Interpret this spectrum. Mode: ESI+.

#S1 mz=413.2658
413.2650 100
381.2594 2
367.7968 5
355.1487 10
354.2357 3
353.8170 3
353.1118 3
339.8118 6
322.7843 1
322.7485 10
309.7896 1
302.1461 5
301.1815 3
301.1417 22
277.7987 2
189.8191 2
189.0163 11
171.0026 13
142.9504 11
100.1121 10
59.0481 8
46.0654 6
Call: [M+Na]+ of C24H38O4; a weak lead is Diisooctyl phthalate, CC(C)CCCCCOC(=O)c1ccccc1C(=O)OCCCCCC(C)C or something close to it.

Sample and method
Species: Homo sapiens
MS platform: 6545 Q-TOF LC/MS
Title: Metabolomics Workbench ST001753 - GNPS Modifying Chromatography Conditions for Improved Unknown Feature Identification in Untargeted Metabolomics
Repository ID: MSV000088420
